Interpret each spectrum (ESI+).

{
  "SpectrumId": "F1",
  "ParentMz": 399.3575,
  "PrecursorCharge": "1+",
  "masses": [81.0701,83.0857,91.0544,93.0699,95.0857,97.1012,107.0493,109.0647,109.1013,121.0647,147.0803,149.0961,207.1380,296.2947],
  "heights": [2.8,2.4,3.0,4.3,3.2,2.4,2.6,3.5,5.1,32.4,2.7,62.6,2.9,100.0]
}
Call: Tentatively pendecamaine, CCCCCCCCCCCCCCCC(=O)NCCC[N+](C)(C)CC(=O)[O-] or a related isomer (C23H46N2O3, [M+H]+). Class: Carboxylic acids and derivatives. (p = 0.65). Elutes at 346 s.
Ranked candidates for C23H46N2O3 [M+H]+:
  pendecamaine, CCCCCCCCCCCCCCCC(=O)NCCC[N+](C)(C)CC(=O)[O-]: 0.65
  not listed: 0.35
Peaks:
  93.0699 = C7H9+
  109.1013 = C8H13+
  121.0647 = C8H9O+
  296.2947 = C19H38NO+

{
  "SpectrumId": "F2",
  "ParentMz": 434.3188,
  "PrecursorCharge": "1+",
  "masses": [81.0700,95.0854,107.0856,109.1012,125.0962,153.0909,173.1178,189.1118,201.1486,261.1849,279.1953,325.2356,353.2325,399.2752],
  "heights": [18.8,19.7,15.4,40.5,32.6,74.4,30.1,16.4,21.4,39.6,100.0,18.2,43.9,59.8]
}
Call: Small ions: 173.1178 C9H17O3+, 109.1012 C8H13+, 107.0856 C8H11+, 95.0854 C7H11+, 81.0700 C6H9+. Elutes at 316 s.

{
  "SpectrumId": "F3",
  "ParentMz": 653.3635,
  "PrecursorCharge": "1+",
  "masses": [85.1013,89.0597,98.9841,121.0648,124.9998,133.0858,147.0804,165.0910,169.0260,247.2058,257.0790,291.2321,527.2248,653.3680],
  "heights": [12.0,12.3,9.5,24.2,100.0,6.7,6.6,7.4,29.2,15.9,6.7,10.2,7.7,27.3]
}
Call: Tentatively CCCCCCCCCc1ccc(OCCOCCOCCOCCOCCOCCOCCOCCOP(=O)(O)O)cc1 or a related isomer (C31H57O12P, [M+H]+). (p = 0.51). Elutes at 343 s.
Ranked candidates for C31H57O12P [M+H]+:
  CCCCCCCCCc1ccc(OCCOCCOCCOCCOCCOCCOCCOCCOP(=O)(O)O)cc1: 0.34
  CCCCCCCCCc1ccccc1OCCOCCOCCOCCOCCOCCOCCOCCOP(=O)(O)O: 0.10
  not listed: 0.56
Peaks:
  85.1013 = C6H13+
  89.0597 = C4H9O2+
  98.9841 = H4O4P+
  121.0648 = C8H9O+
  124.9998 = C2H6O4P+
  133.0858 = C6H13O3+
  147.0804 = C10H11O+
  165.0910 = C10H13O2+
  169.0260 = C4H10O5P+
  247.2058 = C17H27O+
  257.0790 = C8H18O7P+
  291.2321 = C19H31O2+
  527.2248 = C22H40O12P+
  653.3680 = C31H58O12P+ (precursor)

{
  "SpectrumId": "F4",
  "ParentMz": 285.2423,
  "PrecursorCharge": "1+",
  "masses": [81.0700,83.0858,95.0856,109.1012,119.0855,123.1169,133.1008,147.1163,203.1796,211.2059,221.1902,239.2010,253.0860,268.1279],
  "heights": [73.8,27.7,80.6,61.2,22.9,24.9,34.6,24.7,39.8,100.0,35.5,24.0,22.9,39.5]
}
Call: Ion C17H33O3+, likely [M+H]+ of C17H32O3; structure open. (p = 0.74). Elutes at 351 s.
Peaks:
  81.0700 = C6H9+
  83.0858 = C6H11+
  95.0856 = C7H11+
  109.1012 = C8H13+
  119.0855 = C9H11+
  123.1169 = C9H15+
  133.1008 = C10H13+
  147.1163 = C11H15+
  203.1796 = C15H23+ (C2H10O3 lost)
  211.2059 = C14H27O+ (C3H6O2 lost)
  221.1902 = C15H25O+ (C2H8O2 lost)
  239.2010 = C15H27O2+ (C2H6O lost)

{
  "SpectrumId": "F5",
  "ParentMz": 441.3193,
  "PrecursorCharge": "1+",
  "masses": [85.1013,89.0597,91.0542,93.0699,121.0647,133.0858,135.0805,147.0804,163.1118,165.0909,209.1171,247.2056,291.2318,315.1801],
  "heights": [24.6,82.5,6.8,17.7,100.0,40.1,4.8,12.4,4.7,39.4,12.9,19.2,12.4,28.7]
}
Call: Tentatively CCCCCCCCCc1ccc(OCCOCCOCCOCCOCCO)cc1 or a related isomer (C25H44O6, [M+H]+). Class: Benzene and substituted derivatives. (p = 0.51). Elutes at 382 s.
Ranked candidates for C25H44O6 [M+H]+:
  CCCCCCC(C)(C)c1ccc(OCCOCCOCCOCCOCCO)cc1: 0.23
  CCCCCCCCCc1ccc(OCCOCCOCCOCCOCCO)cc1: 0.22
  not listed: 0.55
Peaks:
  85.1013 = C6H13+
  91.0542 = C7H7+
  93.0699 = C7H9+
  121.0647 = C8H9O+
  147.0804 = C10H11O+
  163.1118 = C11H15O+
  165.0909 = C10H13O2+
  209.1171 = C12H17O3+
  247.2056 = C17H27O+
  291.2318 = C19H31O2+
  315.1801 = C16H27O6+

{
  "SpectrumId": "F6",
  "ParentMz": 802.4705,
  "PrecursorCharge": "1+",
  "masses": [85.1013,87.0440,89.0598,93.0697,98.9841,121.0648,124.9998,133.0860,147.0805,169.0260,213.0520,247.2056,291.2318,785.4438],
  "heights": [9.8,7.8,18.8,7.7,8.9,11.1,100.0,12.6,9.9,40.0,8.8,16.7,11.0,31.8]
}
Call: Losses from the precursor: NH3 to 785.4438. Small ions: 133.0860 C6H13O3+, 121.0648 C8H9O+, 93.0697 C7H9+, 89.0598 C4H9O2+, 87.0440 C4H7O2+, 85.1013 C6H13+. Possible markers: 89.0598 (polyethylene glycol unit). Elutes at 347 s.

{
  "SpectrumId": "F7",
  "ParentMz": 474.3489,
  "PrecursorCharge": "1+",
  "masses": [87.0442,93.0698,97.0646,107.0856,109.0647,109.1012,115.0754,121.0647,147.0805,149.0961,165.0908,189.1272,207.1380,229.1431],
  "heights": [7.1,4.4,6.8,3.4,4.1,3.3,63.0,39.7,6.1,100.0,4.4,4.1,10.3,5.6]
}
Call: Small ions: 121.0647 C8H9O+, 115.0754 C6H11O2+, 97.0646 C6H9O+, 87.0442 C4H7O2+. Formula candidates: C29H49NO2P+ (96% of fragment height). Elutes at 363 s.

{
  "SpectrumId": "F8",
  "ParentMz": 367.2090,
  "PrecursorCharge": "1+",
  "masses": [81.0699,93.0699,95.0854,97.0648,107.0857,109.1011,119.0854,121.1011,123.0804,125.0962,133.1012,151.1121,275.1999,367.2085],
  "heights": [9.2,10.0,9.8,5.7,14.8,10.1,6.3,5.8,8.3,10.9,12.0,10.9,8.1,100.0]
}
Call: Ion C18H32NaO6+, likely [M+Na]+ of C18H32O6; structure open. (p = 0.78). Elutes at 330 s.
Peaks:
  81.0699 = C6H9+
  93.0699 = C7H9+
  95.0854 = C7H11+
  97.0648 = C6H9O+
  107.0857 = C8H11+
  109.1011 = C8H13+
  119.0854 = C9H11+
  121.1011 = C9H13+
  123.0804 = C8H11O+
  133.1012 = C10H13+
  151.1121 = C10H15O+
  275.1999 = C18H27O2+ (H5NaO4 lost)
  367.2085 = C18H32NaO6+ (precursor)

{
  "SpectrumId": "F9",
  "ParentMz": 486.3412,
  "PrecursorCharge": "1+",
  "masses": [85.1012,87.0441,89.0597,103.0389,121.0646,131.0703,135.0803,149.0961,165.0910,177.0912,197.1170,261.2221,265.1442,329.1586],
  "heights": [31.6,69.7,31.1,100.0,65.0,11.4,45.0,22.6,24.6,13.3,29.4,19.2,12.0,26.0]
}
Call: Ion C26H48NO7+, likely [M+NH4]+ of C26H44O7; structure open. (p = 0.77). Elutes at 399 s.
Peaks:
  85.1012 = C6H13+
  87.0441 = C4H7O2+
  103.0389 = C4H7O3+
  121.0646 = C8H9O+
  131.0703 = C6H11O3+
  165.0910 = C10H13O2+
  177.0912 = C11H13O2+
  197.1170 = C11H17O3+
  261.2221 = C18H29O+
  265.1442 = C15H21O4+
  329.1586 = C16H25O7+

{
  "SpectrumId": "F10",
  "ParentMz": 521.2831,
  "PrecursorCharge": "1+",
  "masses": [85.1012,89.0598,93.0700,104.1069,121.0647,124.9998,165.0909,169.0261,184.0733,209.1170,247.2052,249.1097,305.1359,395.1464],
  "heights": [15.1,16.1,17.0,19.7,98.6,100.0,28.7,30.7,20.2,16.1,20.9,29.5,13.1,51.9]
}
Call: Small ions: 121.0647 C8H9O+, 104.1069 C5H14NO+, 93.0700 C7H9+, 89.0598 C4H9O2+, 85.1012 C6H13+. Possible markers: 104.1069 (choline), 89.0598 (polyethylene glycol unit). Formula candidates: C25H42N2NaO8+ (92% of fragment height). Elutes at 335 s.

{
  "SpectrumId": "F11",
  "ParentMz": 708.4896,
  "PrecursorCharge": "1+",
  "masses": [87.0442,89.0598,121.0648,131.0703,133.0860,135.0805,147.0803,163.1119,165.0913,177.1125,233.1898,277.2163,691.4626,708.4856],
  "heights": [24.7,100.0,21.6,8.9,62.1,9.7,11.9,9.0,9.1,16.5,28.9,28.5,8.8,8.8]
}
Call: [M+NH4]+ of C36H66O12; best candidate, uncertain: Octoxynol-11, CC(C)(C)CC(C)(C)c1ccc(OCCOCCOCCOCCOCCOCCOCCOCCOCCOCCOCCO)cc1. (p = 0.57). Elutes at 362 s.
Ranked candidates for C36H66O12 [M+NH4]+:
  Octoxynol-11, CC(C)(C)CC(C)(C)c1ccc(OCCOCCOCCOCCOCCOCCOCCOCCOCCOCCOCCO)cc1: 0.57
  CCCCCCCCc1ccc(OCCOCCOCCOCCOCCOCCOCCOCCOCCOCCOCCO)cc1: 0.08
  not listed: 0.35
Peaks:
  87.0442 = C4H7O2+
  89.0598 = C4H9O2+
  121.0648 = C8H9O+
  131.0703 = C6H11O3+
  133.0860 = C6H13O3+
  147.0803 = C10H11O+
  163.1119 = C11H15O+
  165.0913 = C10H13O2+
  177.1125 = C8H17O4+
  233.1898 = C16H25O+
  277.2163 = C18H29O2+
  691.4626 = C36H67O12+ (NH3 lost)
  708.4856 = C36H70NO12+ (precursor)

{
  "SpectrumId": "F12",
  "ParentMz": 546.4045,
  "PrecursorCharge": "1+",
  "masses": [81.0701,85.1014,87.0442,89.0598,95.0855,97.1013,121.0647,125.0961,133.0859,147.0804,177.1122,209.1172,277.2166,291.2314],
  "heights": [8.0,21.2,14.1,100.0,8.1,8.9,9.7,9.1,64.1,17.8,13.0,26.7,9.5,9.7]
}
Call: Small ions: 133.0859 C6H13O3+, 121.0647 C8H9O+, 97.1013 C7H13+, 95.0855 C7H11+, 89.0598 C4H9O2+, 87.0442 C4H7O2+, 85.1014 C6H13+, 81.0701 C6H9+. Possible markers: 133.0859 (polyethylene glycol unit), 89.0598 (polyethylene glycol unit). Elutes at 354 s.

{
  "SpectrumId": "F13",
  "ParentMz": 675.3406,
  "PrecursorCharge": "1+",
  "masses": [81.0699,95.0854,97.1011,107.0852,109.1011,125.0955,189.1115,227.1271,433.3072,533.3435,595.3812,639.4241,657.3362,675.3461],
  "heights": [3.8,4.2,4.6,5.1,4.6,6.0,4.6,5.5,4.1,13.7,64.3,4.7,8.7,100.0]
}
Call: Small ions: 109.1011 C8H13+, 107.0852 C8H11+, 97.1011 C7H13+, 95.0854 C7H11+, 81.0699 C6H9+. Elutes at 345 s.

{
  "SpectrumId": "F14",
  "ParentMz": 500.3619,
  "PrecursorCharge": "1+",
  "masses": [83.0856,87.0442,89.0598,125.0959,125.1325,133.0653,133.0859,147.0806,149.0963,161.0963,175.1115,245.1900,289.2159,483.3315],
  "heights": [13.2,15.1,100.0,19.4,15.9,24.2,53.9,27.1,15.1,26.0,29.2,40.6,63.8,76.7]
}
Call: Small ions: 133.0859 C6H13O3+, 125.1325 C9H17+, 89.0598 C4H9O2+, 87.0442 C4H7O2+, 83.0856 C6H11+. Possible markers: 133.0859 (polyethylene glycol unit), 89.0598 (polyethylene glycol unit). Elutes at 359 s.

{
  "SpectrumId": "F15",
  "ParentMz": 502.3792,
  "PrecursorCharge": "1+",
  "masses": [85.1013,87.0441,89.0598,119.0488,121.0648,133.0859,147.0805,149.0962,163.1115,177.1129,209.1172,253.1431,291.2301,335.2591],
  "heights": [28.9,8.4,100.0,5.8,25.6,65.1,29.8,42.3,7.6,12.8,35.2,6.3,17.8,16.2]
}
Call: Small ions: 163.1115 C11H15O+, 133.0859 C6H13O3+, 121.0648 C8H9O+, 89.0598 C4H9O2+, 87.0441 C4H7O2+, 85.1013 C6H13+. Possible markers: 133.0859 (polyethylene glycol unit), 89.0598 (polyethylene glycol unit). Elutes at 355 s.

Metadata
Study organism: Homo sapiens
MS platform: Q Exactive
Preparation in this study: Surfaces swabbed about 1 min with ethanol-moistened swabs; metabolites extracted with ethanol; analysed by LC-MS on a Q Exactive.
Material: surface swab
Extract: ethanol
Setting: house
Dataset: Homechem LCMS data
